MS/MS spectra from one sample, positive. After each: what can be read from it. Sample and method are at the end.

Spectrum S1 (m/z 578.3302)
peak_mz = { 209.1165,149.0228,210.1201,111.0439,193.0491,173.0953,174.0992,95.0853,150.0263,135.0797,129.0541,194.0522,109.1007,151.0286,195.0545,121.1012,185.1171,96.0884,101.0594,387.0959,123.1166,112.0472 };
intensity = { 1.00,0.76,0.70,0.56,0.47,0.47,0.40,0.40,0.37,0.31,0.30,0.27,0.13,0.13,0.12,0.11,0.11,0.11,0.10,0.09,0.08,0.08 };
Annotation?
Fragments with one fitting formula: 123.1166 C9H15+, 121.1012 C9H13+, 109.1007 C8H13+, 95.0853 C7H11+. No confident formula. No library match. RT 10.9 min.

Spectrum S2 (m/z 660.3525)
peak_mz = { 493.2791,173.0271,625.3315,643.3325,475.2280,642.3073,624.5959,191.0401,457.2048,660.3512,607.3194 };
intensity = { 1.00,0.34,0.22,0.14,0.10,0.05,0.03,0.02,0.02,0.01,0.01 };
label = ["C27H41O8+","","","","","","","","","precursor",""]
What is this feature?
[M+NH4]+ of C39H46O8, probably CC(C)(c1ccc(OCC(O)CO)cc1)c1ccc(OCC(O)COc2ccc(C(C)(C)c3ccc(OCC4CO4)cc3)cc2)cc1. Class: Benzene and substituted derivatives. A better scan would help confirm this. RT 11.7 min.
Candidates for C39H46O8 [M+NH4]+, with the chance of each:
- 72% CC(C)(c1ccc(OCC(O)CO)cc1)c1ccc(OCC(O)COc2ccc(C(C)(C)c3ccc(OCC4CO4)cc3)cc2)cc1
- 28% other

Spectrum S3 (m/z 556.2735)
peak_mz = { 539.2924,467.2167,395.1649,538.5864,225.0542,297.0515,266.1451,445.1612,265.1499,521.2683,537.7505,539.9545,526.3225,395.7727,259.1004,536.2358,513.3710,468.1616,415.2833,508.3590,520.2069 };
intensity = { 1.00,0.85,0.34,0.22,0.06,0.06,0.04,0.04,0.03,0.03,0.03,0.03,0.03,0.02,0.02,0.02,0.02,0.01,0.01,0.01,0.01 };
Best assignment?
Ion formula probably C27H42NO11+. A better scan would help confirm this. Some main peaks are unassigned, so the spectrum may be mixed. RT 11.6 min.

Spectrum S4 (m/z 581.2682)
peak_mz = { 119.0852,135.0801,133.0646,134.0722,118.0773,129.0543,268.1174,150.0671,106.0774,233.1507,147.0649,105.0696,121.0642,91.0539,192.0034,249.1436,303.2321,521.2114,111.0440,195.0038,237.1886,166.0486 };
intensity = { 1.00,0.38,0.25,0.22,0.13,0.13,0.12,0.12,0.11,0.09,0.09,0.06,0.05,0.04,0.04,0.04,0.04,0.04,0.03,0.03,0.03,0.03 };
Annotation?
Fragments with one fitting formula: 119.0852 C9H11+, 105.0696 C8H9+. Candidate ion formulas, none certain: C28H41N2O11+ (92% of fragment height). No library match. RT 11.7 min.

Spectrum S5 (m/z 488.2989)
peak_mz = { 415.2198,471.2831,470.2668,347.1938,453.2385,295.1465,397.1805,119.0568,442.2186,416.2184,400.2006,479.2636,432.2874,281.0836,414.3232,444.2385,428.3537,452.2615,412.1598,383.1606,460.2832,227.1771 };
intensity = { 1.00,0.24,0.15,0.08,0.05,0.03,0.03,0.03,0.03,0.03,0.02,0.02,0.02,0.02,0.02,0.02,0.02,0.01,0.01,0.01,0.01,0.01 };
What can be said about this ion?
Ion formula probably C28H42NO6+. A better scan would help confirm this. Some main peaks are unassigned, so the spectrum may be mixed. RT 10.7 min.

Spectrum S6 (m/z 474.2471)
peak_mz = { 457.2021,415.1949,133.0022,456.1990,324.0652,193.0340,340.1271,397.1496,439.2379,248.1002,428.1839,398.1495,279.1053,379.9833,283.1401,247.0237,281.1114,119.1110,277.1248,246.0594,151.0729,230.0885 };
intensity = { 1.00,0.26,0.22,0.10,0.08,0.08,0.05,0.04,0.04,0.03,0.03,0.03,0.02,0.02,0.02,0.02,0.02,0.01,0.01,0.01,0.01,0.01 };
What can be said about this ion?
Ion formula probably C26H36NO7+. A better scan would help confirm this. Some main peaks are unassigned, so the spectrum may be mixed. RT 11.5 min.

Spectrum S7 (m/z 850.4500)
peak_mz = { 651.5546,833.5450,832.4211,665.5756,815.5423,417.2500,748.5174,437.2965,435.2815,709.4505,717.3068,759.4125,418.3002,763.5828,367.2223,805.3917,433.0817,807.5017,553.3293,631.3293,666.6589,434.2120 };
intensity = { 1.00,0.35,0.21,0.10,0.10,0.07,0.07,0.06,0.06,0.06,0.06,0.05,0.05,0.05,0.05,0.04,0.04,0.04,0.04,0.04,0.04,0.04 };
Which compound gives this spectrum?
Ion formula probably C42H69NNaO15+. A better scan would help confirm this. Some main peaks are unassigned, so the spectrum may be mixed. RT 10.8 min.

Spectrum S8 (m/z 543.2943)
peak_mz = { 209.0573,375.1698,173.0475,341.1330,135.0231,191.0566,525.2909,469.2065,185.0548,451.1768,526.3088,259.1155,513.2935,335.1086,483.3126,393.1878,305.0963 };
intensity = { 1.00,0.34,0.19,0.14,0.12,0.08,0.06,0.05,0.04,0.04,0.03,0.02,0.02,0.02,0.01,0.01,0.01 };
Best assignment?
Ion formula probably C31H43O8+. A better scan would help confirm this. Some main peaks are unassigned, so the spectrum may be mixed. RT 11.0 min.

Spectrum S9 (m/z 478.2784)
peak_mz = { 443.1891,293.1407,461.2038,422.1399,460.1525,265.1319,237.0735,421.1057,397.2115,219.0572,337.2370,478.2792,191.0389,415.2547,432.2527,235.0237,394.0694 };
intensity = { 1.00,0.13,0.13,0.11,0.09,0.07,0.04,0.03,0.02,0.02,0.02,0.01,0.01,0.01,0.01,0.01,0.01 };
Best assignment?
Composition C26H40NO7+; not identified further. A better scan would help confirm this. Some main peaks are unassigned, so the spectrum may be mixed. RT 11.6 min.

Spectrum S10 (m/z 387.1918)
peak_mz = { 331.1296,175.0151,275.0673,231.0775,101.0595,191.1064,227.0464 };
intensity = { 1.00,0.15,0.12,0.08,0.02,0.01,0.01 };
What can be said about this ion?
Precursor loses C4H8 to 331.1296. Candidate ion formulas, none certain: C19H32O6P+ (100% of fragment height). The first would be C19H31O6P as [M+H]+. Under C19H32O6P+: fragment formulas: 331.1296 C15H24O6P+, 275.0673 C11H16O6P+, 231.0775 C10H16O4P+, 175.0151 C6H8O4P+. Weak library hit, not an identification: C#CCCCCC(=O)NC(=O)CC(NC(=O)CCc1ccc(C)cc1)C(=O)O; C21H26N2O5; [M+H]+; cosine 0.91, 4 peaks. RT 11.3 min.

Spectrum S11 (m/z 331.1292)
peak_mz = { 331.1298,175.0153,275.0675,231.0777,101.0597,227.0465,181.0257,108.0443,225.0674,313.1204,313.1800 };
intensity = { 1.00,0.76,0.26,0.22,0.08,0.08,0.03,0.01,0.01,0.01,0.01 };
label = ["precursor","C6H8O4P+","C11H16O6P+ (C4H8 lost)","C10H16O4P+","C5H9O2+","C10H12O4P+","","","","",""]
Best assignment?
Ion formula probably C15H24O6P+. RT 11.3 min.
Candidates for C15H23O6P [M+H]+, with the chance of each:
- 15% CCCCOP(=O)(OCC1(CO)COC1)Oc1ccccc1 (in silico)
- 85% other

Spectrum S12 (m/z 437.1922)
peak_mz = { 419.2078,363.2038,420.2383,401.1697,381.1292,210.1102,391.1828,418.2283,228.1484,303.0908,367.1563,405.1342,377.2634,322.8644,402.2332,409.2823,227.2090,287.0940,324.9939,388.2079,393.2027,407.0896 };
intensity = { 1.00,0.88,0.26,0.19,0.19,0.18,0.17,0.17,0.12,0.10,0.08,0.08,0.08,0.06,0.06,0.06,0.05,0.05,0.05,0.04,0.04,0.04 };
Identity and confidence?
Ion formula probably C24H30NaO6+. A better scan would help confirm this. Some main peaks are unassigned, so the spectrum may be mixed. RT 11.7 min.

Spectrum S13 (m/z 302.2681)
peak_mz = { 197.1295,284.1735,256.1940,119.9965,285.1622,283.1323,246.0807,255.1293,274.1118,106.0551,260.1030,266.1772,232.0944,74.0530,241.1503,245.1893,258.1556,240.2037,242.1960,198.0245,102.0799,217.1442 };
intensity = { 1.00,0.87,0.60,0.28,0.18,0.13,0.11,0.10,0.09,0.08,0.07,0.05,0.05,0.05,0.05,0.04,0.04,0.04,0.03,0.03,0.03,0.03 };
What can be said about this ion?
Ion formula probably C17H36NO3+. Some main peaks are unassigned, so the spectrum may be mixed. RT 11.7 min.

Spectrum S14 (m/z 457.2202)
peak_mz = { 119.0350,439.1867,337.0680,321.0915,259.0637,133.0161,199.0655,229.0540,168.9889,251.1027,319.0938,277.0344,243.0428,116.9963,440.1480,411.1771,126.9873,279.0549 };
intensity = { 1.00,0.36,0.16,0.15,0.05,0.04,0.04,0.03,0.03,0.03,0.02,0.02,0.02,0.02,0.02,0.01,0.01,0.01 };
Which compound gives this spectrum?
Ion formula probably C26H33O7+. Another ion of the same compound would help confirm this. RT 11.4 min.

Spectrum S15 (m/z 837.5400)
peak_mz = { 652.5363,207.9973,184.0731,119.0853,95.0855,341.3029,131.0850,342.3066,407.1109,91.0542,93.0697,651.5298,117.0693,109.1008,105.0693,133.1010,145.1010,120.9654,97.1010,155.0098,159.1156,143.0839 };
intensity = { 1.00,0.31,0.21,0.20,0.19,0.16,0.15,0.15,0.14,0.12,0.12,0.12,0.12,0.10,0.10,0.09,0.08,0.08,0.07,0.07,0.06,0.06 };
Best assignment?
Composition C46H79NO10P+; not identified further. Class: Glycerophospholipids. What was isolated is the M+1 isotope of that ion. RT 10.9 min.

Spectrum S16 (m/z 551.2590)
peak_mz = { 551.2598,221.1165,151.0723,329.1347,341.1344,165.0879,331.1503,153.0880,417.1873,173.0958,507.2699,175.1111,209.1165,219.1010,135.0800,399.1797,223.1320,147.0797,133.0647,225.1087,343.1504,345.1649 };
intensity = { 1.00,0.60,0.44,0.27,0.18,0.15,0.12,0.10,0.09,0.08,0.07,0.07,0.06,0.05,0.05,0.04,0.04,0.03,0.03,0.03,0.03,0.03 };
label = ["precursor","C13H17O3+","C7H12NaO2+","C17H22NaO5+","C18H22NaO5+","C8H14NaO2+","C17H24NaO5+","C7H14NaO2+","C21H30NaO7+","C12H13O+","C29H40NaO6+ (CO2 lost)","C12H15O+","C12H17O3+","C13H15O3+","C9H11O+","C23H27O6+","C13H19O3+","C10H11O+","C9H9O+","C10H18NaO4+","C18H24NaO5+","C18H26NaO5+"]
Annotation?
Ion formula probably C30H40NaO8+. A better scan would help confirm this. RT 11.3 min.

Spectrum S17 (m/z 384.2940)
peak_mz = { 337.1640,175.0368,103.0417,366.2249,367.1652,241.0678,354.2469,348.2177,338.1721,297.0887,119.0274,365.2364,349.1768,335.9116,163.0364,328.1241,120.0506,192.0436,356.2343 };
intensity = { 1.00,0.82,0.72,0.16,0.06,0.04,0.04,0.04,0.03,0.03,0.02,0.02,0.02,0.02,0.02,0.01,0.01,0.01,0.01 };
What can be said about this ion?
Composition C18H42NO7+; not identified further. A better scan would help confirm this. Some main peaks are unassigned, so the spectrum may be mixed. RT 11.5 min.

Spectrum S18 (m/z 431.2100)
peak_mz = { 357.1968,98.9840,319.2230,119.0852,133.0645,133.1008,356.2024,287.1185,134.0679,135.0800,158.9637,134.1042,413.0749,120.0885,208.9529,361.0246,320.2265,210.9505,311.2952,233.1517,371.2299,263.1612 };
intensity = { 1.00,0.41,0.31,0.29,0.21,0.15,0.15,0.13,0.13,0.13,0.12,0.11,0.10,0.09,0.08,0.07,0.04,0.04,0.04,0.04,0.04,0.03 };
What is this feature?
Fragments with one fitting formula: 133.1008 C10H13+, 119.0852 C9H11+. No confident formula. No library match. RT 11.6 min.

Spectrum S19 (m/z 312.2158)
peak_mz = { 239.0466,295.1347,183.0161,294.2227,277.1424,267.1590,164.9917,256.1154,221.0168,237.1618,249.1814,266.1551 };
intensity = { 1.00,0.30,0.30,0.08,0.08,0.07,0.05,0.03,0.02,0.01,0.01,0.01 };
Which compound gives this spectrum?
Composition C17H30NO4+; not identified further. A better scan would help confirm this. Some main peaks are unassigned, so the spectrum may be mixed. RT 11.3 min.

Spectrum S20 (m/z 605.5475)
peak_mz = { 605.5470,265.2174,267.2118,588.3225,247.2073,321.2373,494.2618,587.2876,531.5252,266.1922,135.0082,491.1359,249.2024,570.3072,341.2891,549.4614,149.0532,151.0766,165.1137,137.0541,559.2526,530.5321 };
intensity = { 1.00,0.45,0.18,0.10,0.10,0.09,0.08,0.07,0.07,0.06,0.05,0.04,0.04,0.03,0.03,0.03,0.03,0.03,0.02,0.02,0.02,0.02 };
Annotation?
Composition C39H73O4+; not identified further. A better scan would help confirm this. RT 10.9 min.

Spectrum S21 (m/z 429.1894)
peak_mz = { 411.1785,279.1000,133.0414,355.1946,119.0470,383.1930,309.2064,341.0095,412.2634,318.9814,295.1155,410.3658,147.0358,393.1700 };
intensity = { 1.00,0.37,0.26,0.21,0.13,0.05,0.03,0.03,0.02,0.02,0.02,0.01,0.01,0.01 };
label = ["C24H27O6+ (H2O lost)","C18H15O3+","","","","","","","","","","","",""]
What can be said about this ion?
Ion formula probably C24H29O7+. RT 11.6 min.

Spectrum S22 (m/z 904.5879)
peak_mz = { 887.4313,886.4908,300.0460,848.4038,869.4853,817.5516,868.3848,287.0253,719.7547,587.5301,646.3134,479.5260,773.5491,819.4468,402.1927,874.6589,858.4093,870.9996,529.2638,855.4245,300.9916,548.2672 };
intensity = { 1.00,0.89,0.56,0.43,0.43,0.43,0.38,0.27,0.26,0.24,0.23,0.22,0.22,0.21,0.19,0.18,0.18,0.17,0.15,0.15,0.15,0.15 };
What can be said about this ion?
Ion formula probably C47H87NO13P+. RT 11.4 min.

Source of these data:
Organism: Homo sapiens
MS platform: LTQ Orbitrap Velos
Preparation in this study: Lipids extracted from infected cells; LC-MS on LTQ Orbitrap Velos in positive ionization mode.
Time: 72 h post-infection
Material: cells
Strain: 2B4
Treatment: icSARS-CoV infection
Dose: MOI 5
Method: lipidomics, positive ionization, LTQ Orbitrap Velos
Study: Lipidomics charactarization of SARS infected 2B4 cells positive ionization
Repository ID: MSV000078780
